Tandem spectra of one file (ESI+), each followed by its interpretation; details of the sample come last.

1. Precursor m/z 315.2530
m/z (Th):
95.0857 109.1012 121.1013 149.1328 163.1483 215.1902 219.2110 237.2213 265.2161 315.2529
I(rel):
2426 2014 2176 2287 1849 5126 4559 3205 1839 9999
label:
[C7H11+] [C8H13+] [C9H13+] [C11H17+] [C12H19+] - [C16H27+ loss of C2H8O4] [C16H29O+ loss of C2H6O3] [C17H29O2+ loss of CH6O2] [precursor]
Call: Likely formula C18H34O4 ([M+H]+, ion C18H35O4+). Estimated probability 0.90. It comes off at 25.8 min.

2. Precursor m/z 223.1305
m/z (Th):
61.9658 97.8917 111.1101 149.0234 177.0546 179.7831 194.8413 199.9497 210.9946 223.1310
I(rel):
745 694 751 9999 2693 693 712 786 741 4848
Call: Ion formula C11H20NaO3+; adduct and structure open. Another ion of the same compound would help confirm this. Some main peaks are unassigned, so the spectrum may be mixed. It comes off at 25.9 min.

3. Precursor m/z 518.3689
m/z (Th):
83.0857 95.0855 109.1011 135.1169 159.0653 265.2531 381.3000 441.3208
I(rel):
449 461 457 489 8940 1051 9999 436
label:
[C6H11+] [C7H11+] [C8H13+] [C10H15+] [C7H11O4+] [C18H33O+] [C23H41O4+] [C25H45O6+ loss of C2H7NO2]
Call: Tentatively 2,3-diacetyloxypropyl 9-acetyloxyoctadecanoate, CCCCCCCCCC(CCCCCCCC(=O)OCC(COC(C)=O)OC(C)=O)OC(C)=O or a related isomer (C27H48O8, [M+NH4]+). Estimated probability 0.52. It comes off at 26.0 min.
Chance of each structure for C27H48O8 [M+NH4]+: 2,3-diacetyloxypropyl 12-acetyloxyoctadecanoate, CCCCCCC(CCCCCCCCCCC(=O)OCC(COC(C)=O)OC(C)=O)OC(C)=O 0.30 | 1,3-diacetyloxypropan-2-yl 12-acetyloxyoctadecanoate, CCCCCCC(CCCCCCCCCCC(=O)OC(COC(C)=O)COC(C)=O)OC(C)=O 0.07 | CCCCCCCC(CCCCCCCCCC(=O)OCC(COC(C)=O)OC(C)=O)OC(C)=O 0.06 | 2,3-diacetyloxypropyl 9-acetyloxyoctadecanoate, CCCCCCCCCC(CCCCCCCC(=O)OCC(COC(C)=O)OC(C)=O)OC(C)=O 0.04 | 1,3-diacetyloxypropan-2-yl 10-acetyloxyoctadecanoate, CCCCCCCCC(CCCCCCCCC(=O)OC(COC(C)=O)COC(C)=O)OC(C)=O 0.03 | other 0.50

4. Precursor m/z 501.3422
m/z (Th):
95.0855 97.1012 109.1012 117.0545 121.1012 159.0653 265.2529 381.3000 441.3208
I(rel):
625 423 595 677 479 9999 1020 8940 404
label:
[C7H11+] [C7H13+] [C8H13+] [C5H9O3+] [C9H13+] [C7H11O4+] [C18H33O+] [C23H41O4+] [C25H45O6+ loss of C2H4O2]
Call: Likely formula C27H48O8 ([M+H]+, ion C27H49O8+). Estimated probability 0.98. It comes off at 26.0 min.
Chance of each structure for C27H48O8 [M+H]+: 2,3-diacetyloxypropyl 12-acetyloxyoctadecanoate, CCCCCCC(CCCCCCCCCCC(=O)OCC(COC(C)=O)OC(C)=O)OC(C)=O 0.30 | CCCCCCCC(CCCCCCCCCC(=O)OCC(COC(C)=O)OC(C)=O)OC(C)=O 0.08 | 1,3-diacetyloxypropan-2-yl 12-acetyloxyoctadecanoate, CCCCCCC(CCCCCCCCCCC(=O)OC(COC(C)=O)COC(C)=O)OC(C)=O 0.05 | other 0.57

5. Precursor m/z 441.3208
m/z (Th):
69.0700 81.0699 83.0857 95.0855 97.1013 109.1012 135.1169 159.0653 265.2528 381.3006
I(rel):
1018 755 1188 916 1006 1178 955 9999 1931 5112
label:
[C5H9+] [C6H9+] [C6H11+] [C7H11+] [C7H13+] [C8H13+] [C10H15+] [C7H11O4+] [C18H33O+] [C23H41O4+ loss of C2H4O2]
Call: Likely formula C25H44O6 ([M+H]+, ion C25H45O6+). Class: Glycerolipids. Estimated probability 0.93. It comes off at 26.2 min.

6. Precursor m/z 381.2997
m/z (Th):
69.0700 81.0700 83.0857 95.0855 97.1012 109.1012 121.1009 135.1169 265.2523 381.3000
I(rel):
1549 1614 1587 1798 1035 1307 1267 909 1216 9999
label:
[C5H9+] [C6H9+] [C6H11+] [C7H11+] [C7H13+] [C8H13+] [C9H13+] [C10H15+] [C18H33O+] [precursor]
Call: Ion formula probably C23H41O4+. It comes off at 26.3 min.

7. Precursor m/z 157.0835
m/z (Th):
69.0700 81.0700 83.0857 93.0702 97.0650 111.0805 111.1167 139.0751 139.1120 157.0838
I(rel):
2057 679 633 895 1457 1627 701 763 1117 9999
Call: Ion formula probably C6H14NaO3+. This spectrum alone may not be enough to confirm it. It comes off at 26.3 min.

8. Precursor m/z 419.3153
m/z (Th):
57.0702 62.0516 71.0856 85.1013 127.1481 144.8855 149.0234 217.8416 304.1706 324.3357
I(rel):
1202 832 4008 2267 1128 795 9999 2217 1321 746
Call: Formula candidates: C26H43O4+, score 0.70. If right, neutral C26H42O4, [M+H]+. Under C26H43O4+: fragment formulas: 149.0234 C8H5O3+, 127.1481 C9H19+, 85.1013 C6H13+, 71.0856 C5H11+, 57.0702 C4H9+. It comes off at 26.3 min.

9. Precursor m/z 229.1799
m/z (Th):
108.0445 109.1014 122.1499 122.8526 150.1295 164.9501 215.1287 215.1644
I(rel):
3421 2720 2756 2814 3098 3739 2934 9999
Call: Ion formula probably C13H25O3+. A better scan would help confirm this. It comes off at 26.3 min.

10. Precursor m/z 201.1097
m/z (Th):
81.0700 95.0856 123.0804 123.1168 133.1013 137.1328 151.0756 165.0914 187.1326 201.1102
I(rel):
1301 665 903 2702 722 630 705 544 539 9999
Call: Ion formula probably C8H18NaO4+. This spectrum alone may not be enough to confirm it. It comes off at 26.3 min.

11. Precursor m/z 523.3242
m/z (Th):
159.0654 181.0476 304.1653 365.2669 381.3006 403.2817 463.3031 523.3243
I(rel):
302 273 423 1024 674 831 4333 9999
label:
[C7H11O4+] [C7H10NaO4+] - [C20H38NaO4+] [C23H41O4+] [C23H40NaO4+] [C25H44NaO6+ loss of C2H4O2] [precursor]
Call: Likely formula C27H48O8 ([M+Na]+, ion C27H48NaO8+). Estimated probability 0.98. It comes off at 26.4 min.
Chance of each structure for C27H48O8 [M+Na]+: 2,3-diacetyloxypropyl 12-acetyloxyoctadecanoate, CCCCCCC(CCCCCCCCCCC(=O)OCC(COC(C)=O)OC(C)=O)OC(C)=O 0.30 | 1,3-diacetyloxypropan-2-yl 12-acetyloxyoctadecanoate, CCCCCCC(CCCCCCCCCCC(=O)OC(COC(C)=O)COC(C)=O)OC(C)=O 0.13 | CCCCCCCC(CCCCCCCCCC(=O)OCC(COC(C)=O)OC(C)=O)OC(C)=O 0.10 | 2,3-diacetyloxypropyl 10-acetyloxyoctadecanoate, CCCCCCCCC(CCCCCCCCC(=O)OCC(COC(C)=O)OC(C)=O)OC(C)=O 0.05 | 2,3-diacetyloxypropyl 3-acetyloxyoctadecanoate, CCCCCCCCCCCCCCCC(CC(=O)OCC(COC(C)=O)OC(C)=O)OC(C)=O 0.04 | other 0.38

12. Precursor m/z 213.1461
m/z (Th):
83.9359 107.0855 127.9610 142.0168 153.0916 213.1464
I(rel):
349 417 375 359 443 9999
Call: Ion formula C10H22NaO3+; adduct and structure open. Another ion of the same compound would help confirm this. It comes off at 26.6 min.

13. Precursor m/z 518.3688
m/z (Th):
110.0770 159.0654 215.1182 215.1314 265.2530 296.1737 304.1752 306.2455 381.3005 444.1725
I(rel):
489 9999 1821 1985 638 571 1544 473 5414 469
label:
- [C7H11O4+] - [C14H17NO+•] [C18H33O+] - [C14H26NO6+] - [C23H41O4+] -
Call: Ion formula probably C27H52NO8+. Estimated probability 0.64. It comes off at 26.7 min.

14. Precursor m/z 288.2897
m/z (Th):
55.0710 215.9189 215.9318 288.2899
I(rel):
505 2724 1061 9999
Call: Ion formula probably C17H38NO2+. A better scan would help confirm this. It comes off at 26.8 min.

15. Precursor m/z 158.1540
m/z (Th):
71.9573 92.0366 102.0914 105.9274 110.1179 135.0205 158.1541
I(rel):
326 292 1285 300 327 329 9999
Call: Likely formula C9H19NO ([M+H]+, ion C9H20NO+). It comes off at 26.8 min.

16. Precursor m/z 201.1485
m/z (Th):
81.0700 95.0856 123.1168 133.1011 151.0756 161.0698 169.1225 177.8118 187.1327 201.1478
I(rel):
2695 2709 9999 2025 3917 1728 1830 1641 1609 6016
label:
[C6H9+] [C7H11+] [C9H15+ loss of C2H6O3] [C10H13+ loss of CH8O3] - - [C10H17O2+ loss of CH4O] - [C10H19O3+ loss of CH2] [precursor]
Call: Likely formula C11H20O3 ([M+H]+, ion C11H21O3+). Estimated probability 0.83. It comes off at 27.0 min.

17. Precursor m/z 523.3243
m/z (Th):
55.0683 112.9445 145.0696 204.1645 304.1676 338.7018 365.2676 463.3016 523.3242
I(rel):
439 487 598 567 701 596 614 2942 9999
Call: Ion formula probably C27H48NaO8+. It comes off at 27.0 min.

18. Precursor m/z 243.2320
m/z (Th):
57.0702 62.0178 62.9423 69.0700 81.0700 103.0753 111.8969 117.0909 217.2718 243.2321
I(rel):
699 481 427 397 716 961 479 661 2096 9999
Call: Likely formula C15H30O2 ([M+H]+, ion C15H31O2+). It comes off at 27.1 min.

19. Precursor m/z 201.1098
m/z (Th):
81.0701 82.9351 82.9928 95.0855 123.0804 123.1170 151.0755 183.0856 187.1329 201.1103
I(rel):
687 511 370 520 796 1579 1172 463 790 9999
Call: Ion formula probably C8H18NaO4+. This spectrum alone may not be enough to confirm it. It comes off at 27.1 min.

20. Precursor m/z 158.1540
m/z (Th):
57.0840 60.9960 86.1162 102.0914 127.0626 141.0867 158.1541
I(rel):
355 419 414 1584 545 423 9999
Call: Likely formula C9H19NO ([M+H]+, ion C9H20NO+). It comes off at 27.2 min.

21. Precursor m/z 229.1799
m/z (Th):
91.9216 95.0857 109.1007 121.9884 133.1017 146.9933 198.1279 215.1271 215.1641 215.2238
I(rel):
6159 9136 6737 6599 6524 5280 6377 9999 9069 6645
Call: Ion formula probably C13H25O3+. A better scan would help confirm this. It comes off at 27.2 min.

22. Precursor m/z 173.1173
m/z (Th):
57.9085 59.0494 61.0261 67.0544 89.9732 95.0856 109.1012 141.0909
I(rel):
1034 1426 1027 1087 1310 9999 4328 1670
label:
- [C3H7O+] - [C5H7+] - [C7H11+ loss of C2H6O3] [C8H13+ loss of CH2O2 + H2O] [C8H13O2+ loss of CH4O]
Call: [M+H]+ of C9H16O3; best candidate, uncertain: Hexacyclonate, O=C(O)CC1(CO)CCCCC1. Estimated probability 0.53. It comes off at 27.2 min.
Chance of each structure for C9H16O3 [M+H]+: Hexacyclonate, O=C(O)CC1(CO)CCCCC1 0.53 | other 0.47

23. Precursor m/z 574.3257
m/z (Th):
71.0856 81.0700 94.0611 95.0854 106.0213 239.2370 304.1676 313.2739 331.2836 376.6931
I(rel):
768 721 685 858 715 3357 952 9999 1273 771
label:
[C5H11+] [C6H9+] - [C7H11+] - [C16H31O+] - [C19H37O3+] [C19H39O4+] -
Call: A weak lead: SQMG 16:0, C25H48O11S, [M+NH4]+. Estimated probability 0.56. It comes off at 27.2 min.

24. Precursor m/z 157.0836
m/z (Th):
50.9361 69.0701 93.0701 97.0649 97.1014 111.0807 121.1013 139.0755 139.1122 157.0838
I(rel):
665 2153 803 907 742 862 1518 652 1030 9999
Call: Likely formula C6H14O3 ([M+Na]+, ion C6H14NaO3+). It comes off at 27.3 min.

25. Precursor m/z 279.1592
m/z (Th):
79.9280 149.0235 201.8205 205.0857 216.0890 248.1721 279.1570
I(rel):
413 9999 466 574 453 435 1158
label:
- [C8H5O3+] - [C12H13O3+ loss of C4H10O] - - [precursor]
Call: Tentatively Dibutyl phthalate, CCCCOC(=O)c1ccccc1C(=O)OCCCC or a related isomer (C16H22O4, [M+H]+). Class: Benzene and substituted derivatives. Estimated probability 0.65. It comes off at 27.4 min.
Chance of each structure for C16H22O4 [M+H]+: Dibutyl phthalate, CCCCOC(=O)c1ccccc1C(=O)OCCCC 0.47 | Butyl isobutyl phthalate, CCCCOC(=O)c1ccccc1C(=O)OCC(C)C 0.11 | Diisobutyl phthalate, CC(C)COC(=O)c1ccccc1C(=O)OCC(C)C 0.04 | Octyl hydrogen phthalate, CCCCCCCCOC(=O)c1ccccc1C(=O)O 0.04 | other 0.34

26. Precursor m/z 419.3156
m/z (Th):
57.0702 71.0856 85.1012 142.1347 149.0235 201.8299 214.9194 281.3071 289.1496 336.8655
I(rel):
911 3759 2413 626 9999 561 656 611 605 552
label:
[C4H9+] [C5H11+] [C6H13+] - [C8H5O3+] - - - - -
Call: Likely Diisononyl phthalate, CC(C)CCCCCCOC(=O)c1ccccc1C(=O)OCCCCCCC(C)C or a close isomer (C26H42O4, [M+H]+). A better scan would help confirm this. Estimated probability 0.71. It comes off at 27.7 min.
Chance of each structure for C26H42O4 [M+H]+: Diisononyl phthalate, CC(C)CCCCCCOC(=O)c1ccccc1C(=O)OCCCCCCC(C)C 0.71 | Bis(3,5,5-trimethylhexyl) phthalate, CC(CCOC(=O)c1ccccc1C(=O)OCCC(C)CC(C)(C)C)CC(C)(C)C 0.07 | other 0.22

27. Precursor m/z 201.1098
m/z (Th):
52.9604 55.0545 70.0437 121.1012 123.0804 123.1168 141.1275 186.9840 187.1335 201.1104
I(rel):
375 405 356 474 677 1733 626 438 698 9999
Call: Ion formula probably C8H18NaO4+. A better scan would help confirm this. It comes off at 27.8 min.

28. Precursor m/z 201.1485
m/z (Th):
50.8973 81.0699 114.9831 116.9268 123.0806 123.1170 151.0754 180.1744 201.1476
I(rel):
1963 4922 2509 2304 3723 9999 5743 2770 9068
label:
- [C6H9+] - - [C8H11O+ loss of C3H10O2] [C9H15+ loss of C2H6O3] - - [precursor]
Call: Likely formula C11H20O3 ([M+H]+, ion C11H21O3+). Estimated probability 0.79. It comes off at 27.9 min.

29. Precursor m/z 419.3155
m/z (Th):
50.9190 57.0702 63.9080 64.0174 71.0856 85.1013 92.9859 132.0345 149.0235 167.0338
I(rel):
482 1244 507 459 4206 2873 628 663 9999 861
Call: Formula candidates: C26H43O4+, score 0.89. Under C26H43O4+: fragments: 167.0338 C8H7O4+, 149.0235 C8H5O3+, 85.1013 C6H13+, 71.0856 C5H11+, 57.0702 C4H9+. It comes off at 28.1 min.

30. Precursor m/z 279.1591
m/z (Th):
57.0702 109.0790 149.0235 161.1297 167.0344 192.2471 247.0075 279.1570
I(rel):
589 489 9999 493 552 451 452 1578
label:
[C4H9+] - [C8H5O3+] - [C8H7O4+] - - [precursor]
Call: Tentatively MEHP, CCCCC(CC)COC(=O)c1ccccc1C(=O)O or a related isomer (C16H22O4, [M+H]+). Class: Benzene and substituted derivatives. Estimated probability 0.65. It comes off at 28.1 min.
Chance of each structure for C16H22O4 [M+H]+: MEHP, CCCCC(CC)COC(=O)c1ccccc1C(=O)O 0.32 | Octyl hydrogen phthalate, CCCCCCCCOC(=O)c1ccccc1C(=O)O 0.04 | other 0.64

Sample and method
Listed for the study as a whole: Synechococcus, environmental samples
Instrument: Q Exactive HF
Preparation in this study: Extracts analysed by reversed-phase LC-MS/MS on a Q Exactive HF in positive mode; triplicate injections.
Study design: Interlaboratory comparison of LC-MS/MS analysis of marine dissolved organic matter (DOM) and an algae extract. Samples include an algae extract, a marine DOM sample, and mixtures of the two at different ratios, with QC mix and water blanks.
Method: positive mode LC-MS/MS, Q Exactive HF
Study: DOM Interlab-LCMS 2021 - Lab24
Repository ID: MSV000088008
